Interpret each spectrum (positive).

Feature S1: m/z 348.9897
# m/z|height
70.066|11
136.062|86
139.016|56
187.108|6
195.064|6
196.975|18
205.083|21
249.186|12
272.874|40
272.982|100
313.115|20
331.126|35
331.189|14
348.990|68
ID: By mass alone: 70.066 C4H8N+. Observed at 255 s.

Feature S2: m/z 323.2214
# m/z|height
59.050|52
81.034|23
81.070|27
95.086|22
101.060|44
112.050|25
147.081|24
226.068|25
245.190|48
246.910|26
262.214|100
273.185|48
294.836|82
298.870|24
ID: By mass alone: 112.050 C4H6N3O+, 101.060 C5H9O2+, 95.086 C7H11+, 81.070 C6H9+, 81.034 C5H5O+, 59.050 C3H7O+. Observed at 257 s.

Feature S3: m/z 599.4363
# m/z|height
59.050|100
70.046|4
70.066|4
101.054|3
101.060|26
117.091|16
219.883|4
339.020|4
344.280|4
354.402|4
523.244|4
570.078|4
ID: Tentatively CC(O)COC(C)COC(C)COC(C)COC(C)COCC(C)OCC(C)OCC(C)OCC(C)OCC(C)O or a related isomer (C30H62O11, [M+H]+). Class: Organooxygen compounds. Observed at 258 s.
Peak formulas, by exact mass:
  117.091: C6H13O2+
  101.060: C5H9O2+
  59.050: C3H7O+
Ranked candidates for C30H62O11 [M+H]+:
  PPG (10), CC(O)COC(C)COC(C)COC(C)COC(C)COC(C)COC(C)COC(C)COC(C)COC(C)CO, p=30%
  CC(O)COC(C)COC(C)COC(C)COC(C)COCC(C)OCC(C)OCC(C)OCC(C)OCC(C)O, p=13%
  something else, p=57%

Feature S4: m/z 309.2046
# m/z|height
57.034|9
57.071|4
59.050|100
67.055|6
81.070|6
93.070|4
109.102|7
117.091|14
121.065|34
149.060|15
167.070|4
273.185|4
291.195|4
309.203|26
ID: By mass alone: 121.065 C8H9O+, 117.091 C6H13O2+, 109.102 C8H13+, 81.070 C6H9+, 67.055 C5H7+, 59.050 C3H7O+. Observed at 259 s.

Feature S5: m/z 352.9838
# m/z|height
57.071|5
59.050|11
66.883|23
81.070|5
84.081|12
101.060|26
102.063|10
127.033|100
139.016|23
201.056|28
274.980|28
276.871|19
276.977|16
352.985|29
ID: By mass alone: 101.060 C5H9O2+, 84.081 C5H10N+, 81.070 C6H9+, 59.050 C3H7O+, 57.071 C4H9+. Observed at 260 s.

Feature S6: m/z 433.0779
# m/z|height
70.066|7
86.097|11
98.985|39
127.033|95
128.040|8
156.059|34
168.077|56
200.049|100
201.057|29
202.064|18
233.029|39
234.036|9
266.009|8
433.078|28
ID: C14H21N6O4S3+; most likely C14H20N6O4S3 as [M+H]+. No structure assigned. Observed at 260 s.
Peak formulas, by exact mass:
  433.078: C14H21N6O4S3+ precursor
  266.009: C7H12N3O2S3+
  202.064: C7H12N3O2S+
  200.049: C7H10N3O2S+
  168.077: C7H10N3O2+
  156.059: C6H10N3S+
  127.033: C5H7N2S+
  86.097: C5H12N+
  70.066: C4H8N+
Ranked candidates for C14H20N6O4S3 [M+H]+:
  Cn1cnc(SSSc2ncn(C)c2CC(N)C(=O)O)c1CC(N)C(=O)O (in silico), p=19%
  something else, p=81%

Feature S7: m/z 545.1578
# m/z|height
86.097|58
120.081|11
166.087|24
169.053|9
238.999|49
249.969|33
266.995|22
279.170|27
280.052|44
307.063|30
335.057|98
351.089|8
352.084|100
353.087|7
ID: By mass alone: 120.081 C8H10N+, 86.097 C5H12N+. Observed at 260 s.

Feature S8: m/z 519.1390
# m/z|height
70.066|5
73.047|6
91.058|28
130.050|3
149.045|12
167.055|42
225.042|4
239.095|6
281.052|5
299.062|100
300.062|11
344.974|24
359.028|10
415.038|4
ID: Likely siloxane background ion. Observed at 260 s.

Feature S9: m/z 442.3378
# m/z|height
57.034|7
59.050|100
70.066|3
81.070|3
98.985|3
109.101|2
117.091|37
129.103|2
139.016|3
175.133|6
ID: Likely PPG (7), CC(O)COC(C)COC(C)COC(C)COC(C)COC(C)COC(C)CO (C21H44O8, [M+NH4]+). Class: Organooxygen compounds. Observed at 261 s.
Peak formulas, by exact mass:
  175.133: C9H19O3+
  117.091: C6H13O2+
  59.050: C3H7O+
  57.034: C3H5O+
Ranked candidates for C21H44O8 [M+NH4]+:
  PPG (7), CC(O)COC(C)COC(C)COC(C)COC(C)COC(C)COC(C)CO, p=83%
  CC(O)COCC(C)OCC(C)OCC(C)OCC(C)OCC(C)OCC(C)O, p=3%
  something else, p=14%

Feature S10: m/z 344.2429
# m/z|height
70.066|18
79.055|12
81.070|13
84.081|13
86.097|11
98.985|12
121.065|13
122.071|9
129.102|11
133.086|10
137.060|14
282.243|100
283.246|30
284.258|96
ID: Tentatively N-Myristoyl Aspartic acid, CCCCCCCCCCCCCC(=O)NC(CC(=O)O)C(=O)O or a related isomer (C18H33NO5, [M+H]+). Observed at 262 s.
Peak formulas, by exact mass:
  282.243: C17H32NO2+
  137.060: C8H9O2+
  121.065: C8H9O+
  86.097: C5H12N+
  84.081: C5H10N+
  81.070: C6H9+
  79.055: C6H7+
  70.066: C4H8N+
Ranked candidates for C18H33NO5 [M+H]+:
  N-Myristoyl Aspartic acid, CCCCCCCCCCCCCC(=O)NC(CC(=O)O)C(=O)O, p=23%
  2-[carboxymethyl(tetradecanoyl)amino]acetic acid, CCCCCCCCCCCCCC(=O)N(CC(=O)O)CC(=O)O, p=6%
  something else, p=71%

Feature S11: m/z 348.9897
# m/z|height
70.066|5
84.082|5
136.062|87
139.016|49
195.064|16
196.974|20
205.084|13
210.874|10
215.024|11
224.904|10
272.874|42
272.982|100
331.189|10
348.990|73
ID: Composition C9H18Cl3NaO4P+; not identified further. This scan alone may not settle the call. Observed at 262 s.

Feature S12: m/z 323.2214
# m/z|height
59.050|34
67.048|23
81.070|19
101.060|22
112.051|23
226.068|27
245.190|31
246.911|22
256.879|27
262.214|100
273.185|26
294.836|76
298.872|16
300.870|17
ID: C19H31O4+; most likely C19H30O4 as [M+H]+. No structure assigned. Observed at 262 s.

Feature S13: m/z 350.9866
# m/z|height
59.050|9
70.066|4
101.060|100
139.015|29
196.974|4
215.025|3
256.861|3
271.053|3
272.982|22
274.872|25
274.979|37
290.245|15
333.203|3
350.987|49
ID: By mass alone: 101.060 C5H9O2+, 59.050 C3H7O+. Observed at 263 s.

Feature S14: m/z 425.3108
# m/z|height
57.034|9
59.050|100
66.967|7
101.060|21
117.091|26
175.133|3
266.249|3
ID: Likely PPG (7), CC(O)COC(C)COC(C)COC(C)COC(C)COC(C)COC(C)CO (C21H44O8, [M+H]+). Class: Organooxygen compounds. Observed at 264 s.
Peak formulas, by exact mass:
  117.091: C6H13O2+
  101.060: C5H9O2+
  59.050: C3H7O+
  57.034: C3H5O+
Ranked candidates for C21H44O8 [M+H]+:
  PPG (7), CC(O)COC(C)COC(C)COC(C)COC(C)COC(C)COC(C)CO, p=72%
  something else, p=28%

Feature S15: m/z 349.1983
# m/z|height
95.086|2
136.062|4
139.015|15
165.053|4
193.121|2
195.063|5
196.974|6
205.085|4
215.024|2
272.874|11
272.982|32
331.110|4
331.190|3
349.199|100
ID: Composition C18H30NaO5+; not identified further. This ion alone may not settle the call. Observed at 264 s.

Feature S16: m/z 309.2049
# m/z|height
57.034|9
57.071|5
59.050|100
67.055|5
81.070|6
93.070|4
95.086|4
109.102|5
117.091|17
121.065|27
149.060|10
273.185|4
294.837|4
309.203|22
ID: By mass alone: 121.065 C8H9O+, 117.091 C6H13O2+, 109.102 C8H13+, 81.070 C6H9+. Observed at 264 s.

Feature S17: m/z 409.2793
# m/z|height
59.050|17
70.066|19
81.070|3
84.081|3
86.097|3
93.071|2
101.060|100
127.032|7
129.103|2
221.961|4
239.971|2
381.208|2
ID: By mass alone: 101.060 C5H9O2+, 70.066 C4H8N+, 59.050 C3H7O+. Observed at 265 s.

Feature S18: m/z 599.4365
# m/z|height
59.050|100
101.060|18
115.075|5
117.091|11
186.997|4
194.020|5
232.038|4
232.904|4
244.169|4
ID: Tentatively CC(O)COC(C)COC(C)COC(C)COC(C)COCC(C)OCC(C)OCC(C)OCC(C)OCC(C)O or a related isomer (C30H62O11, [M+H]+). Class: Organooxygen compounds. Observed at 265 s.
Peak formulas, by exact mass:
  117.091: C6H13O2+
  115.075: C6H11O2+
  101.060: C5H9O2+
  59.050: C3H7O+
Ranked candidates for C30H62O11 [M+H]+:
  PPG (10), CC(O)COC(C)COC(C)COC(C)COC(C)COC(C)COC(C)COC(C)COC(C)COC(C)CO, p=30%
  CC(O)COC(C)COC(C)COC(C)COC(C)COCC(C)OCC(C)OCC(C)OCC(C)OCC(C)O, p=13%
  something else, p=57%

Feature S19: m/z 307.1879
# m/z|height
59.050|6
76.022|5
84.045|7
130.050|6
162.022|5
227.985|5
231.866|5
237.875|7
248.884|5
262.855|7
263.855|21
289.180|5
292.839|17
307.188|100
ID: By mass alone: 130.050 C5H8NO3+, 84.045 C4H6NO+, 59.050 C3H7O+. Observed at 265 s.

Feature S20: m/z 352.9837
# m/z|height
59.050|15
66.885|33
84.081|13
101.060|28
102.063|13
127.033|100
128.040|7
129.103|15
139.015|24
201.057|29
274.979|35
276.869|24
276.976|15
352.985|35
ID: By mass alone: 129.103 C6H13N2O+, 101.060 C5H9O2+, 84.081 C5H10N+. Observed at 265 s.

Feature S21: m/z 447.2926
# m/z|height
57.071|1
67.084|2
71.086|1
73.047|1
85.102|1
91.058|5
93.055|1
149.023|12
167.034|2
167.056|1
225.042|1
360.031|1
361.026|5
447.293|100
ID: Composition C21H44NaO8+; not identified further. This ion alone may not settle the call. Observed at 265 s.

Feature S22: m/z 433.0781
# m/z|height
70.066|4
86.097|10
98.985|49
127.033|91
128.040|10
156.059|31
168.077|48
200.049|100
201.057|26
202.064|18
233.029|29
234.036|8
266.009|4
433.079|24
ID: C14H21N6O4S3+; most likely C14H20N6O4S3 as [M+H]+. No structure assigned. Observed at 266 s.
Peak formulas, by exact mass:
  433.079: C14H21N6O4S3+ precursor
  266.009: C7H12N3O2S3+
  202.064: C7H12N3O2S+
  200.049: C7H10N3O2S+
  168.077: C7H10N3O2+
  156.059: C6H10N3S+
  127.033: C5H7N2S+
  86.097: C5H12N+
  70.066: C4H8N+
Ranked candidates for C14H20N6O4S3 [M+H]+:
  Cn1cnc(SSSc2ncn(C)c2CC(N)C(=O)O)c1CC(N)C(=O)O (in silico), p=19%
  something else, p=81%

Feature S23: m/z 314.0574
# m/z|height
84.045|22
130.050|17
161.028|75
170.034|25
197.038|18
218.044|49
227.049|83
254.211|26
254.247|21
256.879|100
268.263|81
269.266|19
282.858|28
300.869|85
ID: By mass alone: 84.045 C4H6NO+. Observed at 266 s.

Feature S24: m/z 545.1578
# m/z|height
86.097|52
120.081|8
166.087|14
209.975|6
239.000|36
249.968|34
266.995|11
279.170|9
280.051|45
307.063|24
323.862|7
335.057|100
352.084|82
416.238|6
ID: By mass alone: 120.081 C8H10N+, 86.097 C5H12N+. Observed at 266 s.

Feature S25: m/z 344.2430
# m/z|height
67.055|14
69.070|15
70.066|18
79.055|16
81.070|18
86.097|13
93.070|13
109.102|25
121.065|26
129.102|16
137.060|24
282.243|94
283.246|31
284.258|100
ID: Tentatively N-Myristoyl Aspartic acid, CCCCCCCCCCCCCC(=O)NC(CC(=O)O)C(=O)O or a related isomer (C18H33NO5, [M+H]+). Observed at 267 s.
Peak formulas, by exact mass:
  282.243: C17H32NO2+
  137.060: C8H9O2+
  121.065: C8H9O+
  109.102: C8H13+
  93.070: C7H9+
  86.097: C5H12N+
  81.070: C6H9+
  79.055: C6H7+
  70.066: C4H8N+
  69.070: C5H9+
  67.055: C5H7+
Ranked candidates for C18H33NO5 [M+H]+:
  N-Myristoyl Aspartic acid, CCCCCCCCCCCCCC(=O)NC(CC(=O)O)C(=O)O, p=23%
  2-[carboxymethyl(tetradecanoyl)amino]acetic acid, CCCCCCCCCCCCCC(=O)N(CC(=O)O)CC(=O)O, p=6%
  something else, p=71%

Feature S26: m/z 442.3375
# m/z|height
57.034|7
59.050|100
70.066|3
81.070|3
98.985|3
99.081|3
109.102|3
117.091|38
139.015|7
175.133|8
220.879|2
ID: Likely PPG (7), CC(O)COC(C)COC(C)COC(C)COC(C)COC(C)COC(C)CO (C21H44O8, [M+NH4]+). Class: Organooxygen compounds. Observed at 267 s.
Peak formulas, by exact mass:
  175.133: C9H19O3+
  117.091: C6H13O2+
  59.050: C3H7O+
  57.034: C3H5O+
Ranked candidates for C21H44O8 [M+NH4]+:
  PPG (7), CC(O)COC(C)COC(C)COC(C)COC(C)COC(C)COC(C)CO, p=83%
  CC(O)COCC(C)OCC(C)OCC(C)OCC(C)OCC(C)OCC(C)O, p=3%
  something else, p=14%

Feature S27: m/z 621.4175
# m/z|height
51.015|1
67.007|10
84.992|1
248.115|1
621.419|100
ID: Composition C30H62NaO11+; not identified further. This ion alone may not settle the call. Observed at 268 s.

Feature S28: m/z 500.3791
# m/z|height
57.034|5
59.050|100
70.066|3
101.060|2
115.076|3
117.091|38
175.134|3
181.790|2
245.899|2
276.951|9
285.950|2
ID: Likely PPG (8), CC(O)COC(C)COC(C)COC(C)COC(C)COC(C)COC(C)COC(C)CO (C24H50O9, [M+NH4]+). Class: Organooxygen compounds. Observed at 269 s.
Peak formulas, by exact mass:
  117.091: C6H13O2+
  59.050: C3H7O+
  57.034: C3H5O+
Ranked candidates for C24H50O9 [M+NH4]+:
  PPG (8), CC(O)COC(C)COC(C)COC(C)COC(C)COC(C)COC(C)COC(C)CO, p=71%
  CC(O)COC(C)COC(C)COC(C)COCC(C)OCC(C)OCC(C)OCC(C)O, p=6%
  something else, p=23%

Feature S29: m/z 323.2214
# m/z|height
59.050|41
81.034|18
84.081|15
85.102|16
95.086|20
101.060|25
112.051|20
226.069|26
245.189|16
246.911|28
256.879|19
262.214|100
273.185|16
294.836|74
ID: By mass alone: 112.051 C4H6N3O+, 101.060 C5H9O2+, 95.086 C7H11+, 85.102 C6H13+, 84.081 C5H10N+, 81.034 C5H5O+, 59.050 C3H7O+. Observed at 269 s.

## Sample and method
Species: Bathymodiolus azoricus
Instrument: Q Exactive
Preparation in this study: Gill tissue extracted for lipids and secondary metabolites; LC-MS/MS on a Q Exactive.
Material: gill tissue
Dataset: Bathymodiolus comp
MassIVE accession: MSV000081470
